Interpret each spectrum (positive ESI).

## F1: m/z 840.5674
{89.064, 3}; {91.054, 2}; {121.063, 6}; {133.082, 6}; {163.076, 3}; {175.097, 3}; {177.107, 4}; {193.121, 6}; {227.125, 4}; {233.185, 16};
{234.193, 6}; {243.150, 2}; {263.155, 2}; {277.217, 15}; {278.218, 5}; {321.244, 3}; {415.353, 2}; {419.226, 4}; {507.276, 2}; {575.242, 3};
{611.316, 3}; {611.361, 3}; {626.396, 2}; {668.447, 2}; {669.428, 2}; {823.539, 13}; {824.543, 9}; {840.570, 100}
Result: Tentative composition C42H82NO15+. Elutes at 11.6 min.
Possible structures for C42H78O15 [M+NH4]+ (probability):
- 0.09 CCCCCCCCc1ccc(OCCOCCOCCOCCOCCOCCOCCOCCOCCOCCOCCOCCOCCOCCO)cc1
- 0.07 Triton X-100.14, CC(C)(C)CC(C)(C)c1ccc(OCCOCCOCCOCCOCCOCCOCCOCCOCCOCCOCCOCCOCCOCCO)cc1
- 0.84 other
Annotated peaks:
- m/z 840.570 C42H82NO15+ precursor
- m/z 823.539 C42H79O15+
- m/z 611.361 C29H55O13+
- m/z 507.276 C24H43O11+
- m/z 419.226 C20H35O9+
- m/z 415.353 C28H47O2+
- m/z 277.217 C18H29O2+
- m/z 227.125 C12H19O4+
- m/z 193.121 C12H17O2+
- m/z 175.097 C8H15O4+
- m/z 163.076 C10H11O2+
- m/z 121.063 C8H9O+
- m/z 91.054 C7H7+

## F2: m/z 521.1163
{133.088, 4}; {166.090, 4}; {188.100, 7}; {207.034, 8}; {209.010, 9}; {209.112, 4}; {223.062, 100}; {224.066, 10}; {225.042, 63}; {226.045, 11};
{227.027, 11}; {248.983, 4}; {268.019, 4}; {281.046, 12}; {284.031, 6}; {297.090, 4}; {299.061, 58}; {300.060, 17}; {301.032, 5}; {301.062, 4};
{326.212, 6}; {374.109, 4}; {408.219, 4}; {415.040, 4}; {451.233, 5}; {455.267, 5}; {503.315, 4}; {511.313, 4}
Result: Reads as siloxane background ion. Elutes at 11.6 min.

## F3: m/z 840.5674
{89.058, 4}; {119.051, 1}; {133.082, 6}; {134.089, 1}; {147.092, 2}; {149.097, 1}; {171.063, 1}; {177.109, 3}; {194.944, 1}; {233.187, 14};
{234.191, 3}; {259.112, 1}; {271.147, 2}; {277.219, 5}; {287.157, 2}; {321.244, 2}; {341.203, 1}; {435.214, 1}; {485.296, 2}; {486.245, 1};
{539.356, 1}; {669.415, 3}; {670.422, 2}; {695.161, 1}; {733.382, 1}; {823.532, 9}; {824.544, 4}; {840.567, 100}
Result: Likely formula C42H78O15 ([M+NH4]+, ion C42H82NO15+). This scan alone may not settle the call. Elutes at 11.6 min.
Possible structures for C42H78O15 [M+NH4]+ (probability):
- 0.30 Triton X-100.14, CC(C)(C)CC(C)(C)c1ccc(OCCOCCOCCOCCOCCOCCOCCOCCOCCOCCOCCOCCOCCOCCO)cc1
- 0.09 CCCCCCCCc1ccc(OCCOCCOCCOCCOCCOCCOCCOCCOCCOCCOCCOCCOCCOCCO)cc1
- 0.61 other
Annotated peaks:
- m/z 840.567 C42H82NO15+ precursor
- m/z 823.532 C42H79O15+
- m/z 485.296 C22H45O11+
- m/z 435.214 C27H31O5+
- m/z 271.147 C21H19+
- m/z 259.112 C19H15O+
- m/z 233.187 C16H25O+
- m/z 171.063 C8H11O4+
- m/z 149.097 C10H13O+
- m/z 89.058 C4H9O2+

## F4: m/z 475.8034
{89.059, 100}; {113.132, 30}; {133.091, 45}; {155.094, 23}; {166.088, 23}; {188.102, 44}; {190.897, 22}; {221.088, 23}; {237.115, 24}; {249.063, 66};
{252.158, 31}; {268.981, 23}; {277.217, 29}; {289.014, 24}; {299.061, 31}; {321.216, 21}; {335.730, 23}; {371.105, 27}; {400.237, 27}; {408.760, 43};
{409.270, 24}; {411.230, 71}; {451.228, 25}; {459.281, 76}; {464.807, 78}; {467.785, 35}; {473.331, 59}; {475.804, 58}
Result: Low-mass fragments fit 113.132 C8H17+, 89.059 C4H9O2+. No formula scored well. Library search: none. Elutes at 11.6 min.

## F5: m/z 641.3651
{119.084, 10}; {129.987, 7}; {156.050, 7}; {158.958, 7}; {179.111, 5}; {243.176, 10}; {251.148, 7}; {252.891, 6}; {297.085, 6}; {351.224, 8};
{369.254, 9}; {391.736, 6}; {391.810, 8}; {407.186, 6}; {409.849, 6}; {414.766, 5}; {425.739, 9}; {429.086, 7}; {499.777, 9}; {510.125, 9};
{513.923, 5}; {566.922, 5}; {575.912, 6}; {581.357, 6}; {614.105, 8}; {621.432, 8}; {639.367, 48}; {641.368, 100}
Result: Ion formula C32H58KO10+; adduct and structure open. This ion alone may not settle the call. Elutes at 11.6 min.

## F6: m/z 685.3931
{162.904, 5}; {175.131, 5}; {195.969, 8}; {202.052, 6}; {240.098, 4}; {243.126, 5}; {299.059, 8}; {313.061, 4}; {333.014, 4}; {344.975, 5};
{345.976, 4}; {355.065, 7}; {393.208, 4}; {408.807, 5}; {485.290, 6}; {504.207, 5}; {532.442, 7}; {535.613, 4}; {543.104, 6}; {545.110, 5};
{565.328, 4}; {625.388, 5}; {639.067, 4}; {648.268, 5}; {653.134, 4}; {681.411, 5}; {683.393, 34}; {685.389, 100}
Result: Tentative composition C34H62KO11+. This ion alone may not settle the call. Elutes at 11.7 min.

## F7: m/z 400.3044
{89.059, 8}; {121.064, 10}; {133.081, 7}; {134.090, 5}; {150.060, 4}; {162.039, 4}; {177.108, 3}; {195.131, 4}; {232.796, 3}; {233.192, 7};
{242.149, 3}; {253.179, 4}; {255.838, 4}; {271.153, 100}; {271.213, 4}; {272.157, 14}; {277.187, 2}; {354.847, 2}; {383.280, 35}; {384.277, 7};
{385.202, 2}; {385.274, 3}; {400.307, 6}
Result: Tentatively Triton X-45(n=4), CC(C)(C)CC(C)(C)c1ccc(OCCOCCOCCOCCO)cc1 (C22H38O5, [M+NH4]+). Likely class: Benzene and substituted derivatives. Elutes at 11.7 min.
Possible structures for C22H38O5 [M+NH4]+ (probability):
- 0.65 Triton X-45(n=4), CC(C)(C)CC(C)(C)c1ccc(OCCOCCOCCOCCO)cc1
- 0.03 CCCCCC(C)(C)c1ccc(OCCOCCOCCOCCO)cc1
- 0.32 other
Annotated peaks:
- m/z 400.307 C22H42NO5+ precursor
- m/z 384.277 C21H38NO5+
- m/z 383.280 C22H39O5+
- m/z 271.153 C14H23O5+
- m/z 121.064 C8H9O+

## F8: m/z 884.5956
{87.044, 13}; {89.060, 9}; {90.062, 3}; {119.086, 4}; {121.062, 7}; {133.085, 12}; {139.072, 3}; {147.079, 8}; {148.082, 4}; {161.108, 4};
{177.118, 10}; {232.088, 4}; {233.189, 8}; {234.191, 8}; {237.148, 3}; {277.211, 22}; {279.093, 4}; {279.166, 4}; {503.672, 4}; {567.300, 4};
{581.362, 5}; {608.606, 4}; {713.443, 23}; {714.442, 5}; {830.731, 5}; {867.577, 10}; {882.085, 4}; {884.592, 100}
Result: Low-mass fragments fit 119.086 C9H11+, 89.060 C4H9O2+, 87.044 C4H7O2+. No formula scored well. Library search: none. Elutes at 11.7 min.

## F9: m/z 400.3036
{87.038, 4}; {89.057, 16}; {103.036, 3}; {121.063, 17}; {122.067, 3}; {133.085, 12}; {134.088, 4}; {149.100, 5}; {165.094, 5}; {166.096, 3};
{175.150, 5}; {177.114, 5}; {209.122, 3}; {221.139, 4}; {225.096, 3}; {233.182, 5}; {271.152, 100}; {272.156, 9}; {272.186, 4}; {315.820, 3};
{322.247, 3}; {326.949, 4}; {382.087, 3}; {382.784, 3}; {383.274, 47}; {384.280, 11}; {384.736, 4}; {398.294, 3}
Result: Tentatively Triton X-45(n=4), CC(C)(C)CC(C)(C)c1ccc(OCCOCCOCCOCCO)cc1 (C22H38O5, [M+NH4]+). Likely class: Benzene and substituted derivatives. This scan alone may not settle the call. Elutes at 11.8 min.
Possible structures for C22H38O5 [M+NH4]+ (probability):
- 0.52 Triton X-45(n=4), CC(C)(C)CC(C)(C)c1ccc(OCCOCCOCCOCCO)cc1
- 0.48 other
Annotated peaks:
- m/z 383.274 C22H39O5+
- m/z 271.152 C14H23O5+

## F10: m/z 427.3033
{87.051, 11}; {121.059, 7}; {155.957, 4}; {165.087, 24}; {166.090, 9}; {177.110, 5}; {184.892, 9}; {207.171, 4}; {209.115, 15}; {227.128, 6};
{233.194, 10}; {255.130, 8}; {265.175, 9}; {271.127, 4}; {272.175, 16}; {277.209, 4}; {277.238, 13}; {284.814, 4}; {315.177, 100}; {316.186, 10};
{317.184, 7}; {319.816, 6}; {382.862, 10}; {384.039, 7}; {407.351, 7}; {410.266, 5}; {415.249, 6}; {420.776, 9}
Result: Tentatively CC(C)(C)CC(C)(C)c1ccc(OCCOCCOCCOCCOCCO)cc1 (C24H42O6, [M+H]+). Likely class: Benzene and substituted derivatives. This scan alone may not settle the call. Elutes at 11.8 min.
Possible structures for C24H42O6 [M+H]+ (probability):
- 0.63 CC(C)(C)CC(C)(C)c1ccc(OCCOCCOCCOCCOCCO)cc1
- 0.06 CCCCCC(C)(C)c1ccc(OCCOCCOCCOCCOCCO)cc1
- 0.31 other
Annotated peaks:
- m/z 315.177 C16H27O6+
- m/z 277.238 C15H33O4+
- m/z 227.128 C12H19O4+
- m/z 209.115 C12H17O3+

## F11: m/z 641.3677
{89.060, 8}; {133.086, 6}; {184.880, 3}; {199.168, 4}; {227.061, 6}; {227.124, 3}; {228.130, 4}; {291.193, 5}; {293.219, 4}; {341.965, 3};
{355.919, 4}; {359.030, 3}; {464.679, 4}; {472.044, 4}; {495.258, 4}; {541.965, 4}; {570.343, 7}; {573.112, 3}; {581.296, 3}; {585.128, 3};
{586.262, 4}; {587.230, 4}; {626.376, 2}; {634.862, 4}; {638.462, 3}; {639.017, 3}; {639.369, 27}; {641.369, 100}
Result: Ion formula C32H58KO10+; adduct and structure open. This ion alone may not settle the call. Elutes at 11.8 min.

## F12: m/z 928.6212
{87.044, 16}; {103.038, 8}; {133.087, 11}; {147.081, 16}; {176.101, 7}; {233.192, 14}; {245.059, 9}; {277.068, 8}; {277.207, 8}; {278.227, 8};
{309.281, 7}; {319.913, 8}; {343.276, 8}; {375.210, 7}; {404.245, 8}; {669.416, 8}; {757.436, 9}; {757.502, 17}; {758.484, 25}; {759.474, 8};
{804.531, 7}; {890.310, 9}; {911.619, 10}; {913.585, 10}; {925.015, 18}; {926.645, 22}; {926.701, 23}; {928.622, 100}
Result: Low-mass fragments fit 103.038 C4H7O3+, 87.044 C4H7O2+. No formula scored well. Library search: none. Elutes at 11.8 min.

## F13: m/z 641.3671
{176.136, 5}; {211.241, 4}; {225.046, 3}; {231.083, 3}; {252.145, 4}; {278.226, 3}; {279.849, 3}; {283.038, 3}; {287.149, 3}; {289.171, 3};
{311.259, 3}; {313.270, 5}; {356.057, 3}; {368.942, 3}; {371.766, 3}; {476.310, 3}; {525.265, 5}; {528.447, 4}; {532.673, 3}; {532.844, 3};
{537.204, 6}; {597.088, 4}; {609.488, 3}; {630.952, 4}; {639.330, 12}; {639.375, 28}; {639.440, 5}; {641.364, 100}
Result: Tentative composition C32H58KO10+. This ion alone may not settle the call. Elutes at 11.8 min.

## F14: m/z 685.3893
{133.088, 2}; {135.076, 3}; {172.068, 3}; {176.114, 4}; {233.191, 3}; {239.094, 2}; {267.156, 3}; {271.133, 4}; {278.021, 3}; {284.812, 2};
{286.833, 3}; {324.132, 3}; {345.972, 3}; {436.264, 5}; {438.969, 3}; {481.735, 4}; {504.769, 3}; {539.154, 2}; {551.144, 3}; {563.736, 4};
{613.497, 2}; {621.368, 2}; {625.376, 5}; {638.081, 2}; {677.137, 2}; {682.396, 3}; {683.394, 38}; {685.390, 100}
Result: Tentative composition C37H58NaO10+. This scan alone may not settle the call. Elutes at 11.9 min.

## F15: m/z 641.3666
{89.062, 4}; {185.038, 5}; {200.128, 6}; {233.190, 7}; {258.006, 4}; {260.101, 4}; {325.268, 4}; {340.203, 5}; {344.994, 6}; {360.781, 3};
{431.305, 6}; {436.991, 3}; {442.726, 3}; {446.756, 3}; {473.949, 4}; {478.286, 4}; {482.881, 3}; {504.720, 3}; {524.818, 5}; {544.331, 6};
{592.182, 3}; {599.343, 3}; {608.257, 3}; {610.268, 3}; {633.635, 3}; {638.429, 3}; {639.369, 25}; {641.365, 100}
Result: Ion formula C32H58KO10+; adduct and structure open. This ion alone may not settle the call. Elutes at 11.9 min.

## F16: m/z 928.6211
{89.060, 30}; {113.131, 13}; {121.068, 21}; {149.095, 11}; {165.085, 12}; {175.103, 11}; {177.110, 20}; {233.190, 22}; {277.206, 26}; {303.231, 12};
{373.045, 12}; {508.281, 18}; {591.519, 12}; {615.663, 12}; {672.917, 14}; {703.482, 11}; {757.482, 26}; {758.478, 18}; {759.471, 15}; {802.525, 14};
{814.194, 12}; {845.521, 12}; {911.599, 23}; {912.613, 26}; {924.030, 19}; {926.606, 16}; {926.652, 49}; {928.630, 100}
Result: Low-mass fragments fit 113.131 C8H17+, 89.060 C4H9O2+. No formula scored well. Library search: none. Elutes at 11.9 min.

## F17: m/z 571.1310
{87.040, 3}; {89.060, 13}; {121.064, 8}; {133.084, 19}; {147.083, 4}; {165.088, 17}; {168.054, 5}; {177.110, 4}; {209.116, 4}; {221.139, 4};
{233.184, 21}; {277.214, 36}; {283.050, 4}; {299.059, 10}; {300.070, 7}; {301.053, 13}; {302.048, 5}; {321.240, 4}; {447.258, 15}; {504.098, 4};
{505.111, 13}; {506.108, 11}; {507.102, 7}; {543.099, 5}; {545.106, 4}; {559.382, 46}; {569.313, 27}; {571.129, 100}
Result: Precursor loses C2H4 to 543.099. Low-mass fragments fit 89.060 C4H9O2+. No formula scored well. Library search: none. Elutes at 11.9 min.

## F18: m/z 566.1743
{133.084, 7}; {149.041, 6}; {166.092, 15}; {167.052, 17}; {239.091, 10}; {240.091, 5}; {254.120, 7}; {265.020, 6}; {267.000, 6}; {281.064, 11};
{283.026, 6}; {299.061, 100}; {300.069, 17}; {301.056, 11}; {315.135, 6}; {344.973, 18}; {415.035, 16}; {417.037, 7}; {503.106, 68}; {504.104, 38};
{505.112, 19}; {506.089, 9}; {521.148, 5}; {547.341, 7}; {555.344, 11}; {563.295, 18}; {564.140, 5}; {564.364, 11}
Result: Reads as siloxane background ion. Elutes at 11.9 min.

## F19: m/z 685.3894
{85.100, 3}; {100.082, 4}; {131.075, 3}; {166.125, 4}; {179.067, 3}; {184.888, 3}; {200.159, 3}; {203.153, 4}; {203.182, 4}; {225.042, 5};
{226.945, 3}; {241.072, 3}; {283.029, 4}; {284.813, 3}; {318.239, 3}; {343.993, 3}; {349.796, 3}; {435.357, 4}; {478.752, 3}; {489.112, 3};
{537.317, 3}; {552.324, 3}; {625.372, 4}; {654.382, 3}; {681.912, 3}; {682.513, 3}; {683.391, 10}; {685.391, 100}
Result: Tentative composition C37H58NaO10+. This scan alone may not settle the call. Elutes at 11.9 min.

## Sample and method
Source: Citrus sinensis
Acquired on: maXis 4G
Extract: ethanol (100%)
Material: leaf
Data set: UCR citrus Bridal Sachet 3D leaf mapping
Tags: citrus, orange, HLB, greening, leaf
